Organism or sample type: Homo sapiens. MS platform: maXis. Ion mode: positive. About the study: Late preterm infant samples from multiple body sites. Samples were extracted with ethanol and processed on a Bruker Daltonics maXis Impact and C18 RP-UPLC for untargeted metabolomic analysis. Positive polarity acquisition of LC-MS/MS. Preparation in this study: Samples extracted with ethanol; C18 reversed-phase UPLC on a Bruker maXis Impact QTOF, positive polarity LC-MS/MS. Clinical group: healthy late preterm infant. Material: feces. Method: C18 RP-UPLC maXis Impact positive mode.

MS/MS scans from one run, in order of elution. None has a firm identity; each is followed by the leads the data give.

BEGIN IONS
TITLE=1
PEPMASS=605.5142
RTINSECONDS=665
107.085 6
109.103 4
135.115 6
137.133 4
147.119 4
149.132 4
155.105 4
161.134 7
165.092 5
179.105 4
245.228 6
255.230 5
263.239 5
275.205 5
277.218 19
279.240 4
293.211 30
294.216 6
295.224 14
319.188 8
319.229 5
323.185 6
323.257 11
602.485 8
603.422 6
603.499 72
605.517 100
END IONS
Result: By mass alone: 109.103 C8H13+. Tentative formulas, best first: C33H69N2O7+ 0.22.

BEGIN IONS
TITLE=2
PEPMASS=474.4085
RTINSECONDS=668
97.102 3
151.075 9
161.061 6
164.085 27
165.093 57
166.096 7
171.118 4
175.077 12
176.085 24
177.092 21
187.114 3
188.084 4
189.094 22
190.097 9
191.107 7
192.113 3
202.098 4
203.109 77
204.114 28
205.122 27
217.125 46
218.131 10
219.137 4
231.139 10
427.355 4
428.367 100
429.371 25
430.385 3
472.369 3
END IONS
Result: Losses from the precursor: C2H6O to 428.367. Tentative formulas, best first: C29H52N3O2+ 0.26.

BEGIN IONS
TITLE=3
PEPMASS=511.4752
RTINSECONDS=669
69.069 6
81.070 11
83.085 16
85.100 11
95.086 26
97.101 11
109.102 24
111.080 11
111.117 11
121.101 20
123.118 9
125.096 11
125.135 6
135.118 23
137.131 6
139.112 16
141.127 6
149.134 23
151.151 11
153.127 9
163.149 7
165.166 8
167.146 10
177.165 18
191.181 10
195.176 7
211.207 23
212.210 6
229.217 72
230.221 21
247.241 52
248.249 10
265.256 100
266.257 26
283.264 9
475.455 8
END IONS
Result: The ion is C32H63O4+. Likely class: Fatty Acyls. A better scan would help confirm this.
Assigned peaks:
475.455 C32H59O2+ loss of 2 H2O
283.264 C18H35O2+
265.256 C18H33O+
247.241 C18H31+
229.217 C14H29O2+
211.207 C14H27O+
195.176 C13H23O+
191.181 C14H23+
177.165 C13H21+
167.146 C11H19O+
165.166 C12H21+
163.149 C12H19+
153.127 C10H17O+
149.134 C11H17+
141.127 C9H17O+
139.112 C9H15O+
135.118 C10H15+
125.135 C9H17+
125.096 C8H13O+
123.118 C9H15+
121.101 C9H13+
111.117 C8H15+
111.080 C7H11O+
109.102 C8H13+
97.101 C7H13+
95.086 C7H11+
85.100 C6H13+
83.085 C6H11+
81.070 C6H9+
69.069 C5H9+

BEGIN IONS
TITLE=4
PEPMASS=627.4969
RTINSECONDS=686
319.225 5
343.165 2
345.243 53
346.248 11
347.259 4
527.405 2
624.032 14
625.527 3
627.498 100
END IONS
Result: C38H68NaO5+; most likely C38H68O5 as [M+Na]+. No structure assigned.
Assigned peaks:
627.498 precursor
527.405 C32H56NaO4+

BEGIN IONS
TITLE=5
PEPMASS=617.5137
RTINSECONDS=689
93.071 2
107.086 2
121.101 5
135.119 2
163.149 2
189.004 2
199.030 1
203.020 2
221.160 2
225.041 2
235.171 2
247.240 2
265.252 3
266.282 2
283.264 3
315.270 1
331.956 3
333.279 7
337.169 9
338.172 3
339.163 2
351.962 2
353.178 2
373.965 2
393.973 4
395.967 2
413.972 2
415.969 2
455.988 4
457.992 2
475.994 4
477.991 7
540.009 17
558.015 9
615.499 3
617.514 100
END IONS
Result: By mass alone: 135.119 C10H15+.

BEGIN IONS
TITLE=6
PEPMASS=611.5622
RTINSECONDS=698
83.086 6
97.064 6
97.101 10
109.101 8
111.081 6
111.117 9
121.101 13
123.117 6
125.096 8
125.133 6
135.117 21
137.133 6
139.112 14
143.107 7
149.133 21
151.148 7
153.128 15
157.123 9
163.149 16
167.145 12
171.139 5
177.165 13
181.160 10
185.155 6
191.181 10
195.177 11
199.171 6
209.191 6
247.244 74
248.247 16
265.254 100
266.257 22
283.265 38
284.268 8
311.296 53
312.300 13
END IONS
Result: Tentative composition C38H75O5+.
Assigned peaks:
311.296 C20H39O2+
283.265 C18H35O2+
265.254 C18H33O+
247.244 C18H31+
209.191 C14H25O+
199.171 C12H23O2+
195.177 C13H23O+
191.181 C14H23+
185.155 C11H21O2+
181.160 C12H21O+
177.165 C13H21+
171.139 C10H19O2+
167.145 C11H19O+
163.149 C12H19+
157.123 C9H17O2+
153.128 C10H17O+
151.148 C11H19+
149.133 C11H17+
143.107 C8H15O2+
139.112 C9H15O+
137.133 C10H17+
135.117 C10H15+
125.133 C9H17+
125.096 C8H13O+
123.117 C9H15+
121.101 C9H13+
111.117 C8H15+
111.081 C7H11O+
109.101 C8H13+
97.101 C7H13+
97.064 C6H9O+
83.086 C6H11+

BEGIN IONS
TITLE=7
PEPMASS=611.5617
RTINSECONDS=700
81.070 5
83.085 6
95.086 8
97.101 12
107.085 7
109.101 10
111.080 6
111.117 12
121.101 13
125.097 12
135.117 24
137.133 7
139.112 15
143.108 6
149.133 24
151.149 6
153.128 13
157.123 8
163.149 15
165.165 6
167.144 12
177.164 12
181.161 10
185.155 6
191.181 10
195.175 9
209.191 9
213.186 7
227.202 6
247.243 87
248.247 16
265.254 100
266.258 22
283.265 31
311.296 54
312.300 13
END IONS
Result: Tentative composition C38H75O5+.
Assigned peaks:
311.296 C20H39O2+
283.265 C18H35O2+
265.254 C18H33O+
247.243 C18H31+
227.202 C14H27O2+
213.186 C13H25O2+
209.191 C14H25O+
195.175 C13H23O+
191.181 C14H23+
185.155 C11H21O2+
181.161 C12H21O+
177.164 C13H21+
167.144 C11H19O+
165.165 C12H21+
163.149 C12H19+
157.123 C9H17O2+
153.128 C10H17O+
151.149 C11H19+
149.133 C11H17+
143.108 C8H15O2+
139.112 C9H15O+
137.133 C10H17+
135.117 C10H15+
125.097 C8H13O+
121.101 C9H13+
111.117 C8H15+
111.080 C7H11O+
109.101 C8H13+
107.085 C8H11+
97.101 C7H13+
95.086 C7H11+
83.085 C6H11+
81.070 C6H9+

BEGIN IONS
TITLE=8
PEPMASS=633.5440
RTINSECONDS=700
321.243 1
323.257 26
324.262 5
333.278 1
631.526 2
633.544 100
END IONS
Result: Tentative composition C40H73O5+. A better scan would help confirm this.
Assigned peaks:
633.544 precursor
333.278 C22H37O2+
323.257 C20H35O3+
321.243 C20H33O3+

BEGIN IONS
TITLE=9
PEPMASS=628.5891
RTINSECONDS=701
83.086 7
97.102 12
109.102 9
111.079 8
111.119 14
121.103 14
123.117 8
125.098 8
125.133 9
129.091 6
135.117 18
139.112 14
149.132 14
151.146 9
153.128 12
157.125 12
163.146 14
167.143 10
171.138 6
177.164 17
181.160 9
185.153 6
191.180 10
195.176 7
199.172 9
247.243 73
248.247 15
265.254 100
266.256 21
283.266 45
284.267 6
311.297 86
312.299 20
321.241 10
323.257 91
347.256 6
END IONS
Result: C38H78NO5+; most likely C38H74O5 as [M+NH4]+. No structure assigned.
Assigned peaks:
323.257 C20H35O3+
321.241 C20H33O3+
311.297 C20H39O2+
283.266 C18H35O2+
265.254 C18H33O+
247.243 C18H31+
199.172 C12H23O2+
195.176 C13H23O+
191.180 C14H23+
185.153 C11H21O2+
181.160 C12H21O+
177.164 C13H21+
171.138 C10H19O2+
167.143 C11H19O+
157.125 C9H17O2+
153.128 C10H17O+
149.132 C11H17+
139.112 C9H15O+
135.117 C10H15+
129.091 C7H13O2+
125.133 C9H17+
125.098 C8H13O+
123.117 C9H15+
121.103 C9H13+
111.119 C8H15+
111.079 C7H11O+
109.102 C8H13+
97.102 C7H13+
83.086 C6H11+

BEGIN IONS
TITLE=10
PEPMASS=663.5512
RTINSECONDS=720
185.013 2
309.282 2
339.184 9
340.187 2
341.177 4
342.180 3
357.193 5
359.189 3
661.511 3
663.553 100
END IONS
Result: Tentative formulas, best first: C36H76N2O6P+ 0.08.

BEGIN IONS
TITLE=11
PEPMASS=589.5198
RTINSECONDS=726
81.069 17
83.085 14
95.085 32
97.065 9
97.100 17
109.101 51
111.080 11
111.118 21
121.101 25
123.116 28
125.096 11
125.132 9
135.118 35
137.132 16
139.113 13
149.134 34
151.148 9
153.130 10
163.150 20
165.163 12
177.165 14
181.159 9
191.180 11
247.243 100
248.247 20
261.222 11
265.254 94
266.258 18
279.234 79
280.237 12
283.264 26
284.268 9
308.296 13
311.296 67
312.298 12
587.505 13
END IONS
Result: C36H70NaO4+; most likely C36H70O4 as [M+Na]+. No structure assigned. Likely class: Fatty Acyls.
Assigned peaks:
311.296 C20H39O2+
283.264 C18H35O2+
181.159 C12H21O+
177.165 C13H21+
163.150 C12H19+
153.130 C10H17O+
149.134 C11H17+
139.113 C9H15O+
135.118 C10H15+
125.132 C9H17+
121.101 C9H13+
111.118 C8H15+
97.100 C7H13+
83.085 C6H11+

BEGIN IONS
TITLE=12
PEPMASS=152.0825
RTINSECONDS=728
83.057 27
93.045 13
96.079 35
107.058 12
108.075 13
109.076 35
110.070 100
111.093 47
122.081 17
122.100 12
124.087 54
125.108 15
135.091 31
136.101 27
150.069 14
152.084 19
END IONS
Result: The ion is C7H10N3O+. A better scan would help confirm this.

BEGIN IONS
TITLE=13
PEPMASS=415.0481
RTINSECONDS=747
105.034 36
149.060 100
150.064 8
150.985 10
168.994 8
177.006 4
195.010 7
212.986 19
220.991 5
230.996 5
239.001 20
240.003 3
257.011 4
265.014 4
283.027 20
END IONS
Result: Tentative formulas, best first: C15H15N2O10S+ 0.09.

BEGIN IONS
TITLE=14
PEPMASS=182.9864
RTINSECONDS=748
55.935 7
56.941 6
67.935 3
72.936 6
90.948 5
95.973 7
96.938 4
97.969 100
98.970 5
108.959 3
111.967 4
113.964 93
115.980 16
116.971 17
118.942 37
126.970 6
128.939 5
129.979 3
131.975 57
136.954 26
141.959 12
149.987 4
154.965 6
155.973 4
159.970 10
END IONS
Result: Reads as inorganic or metal-containing ion.
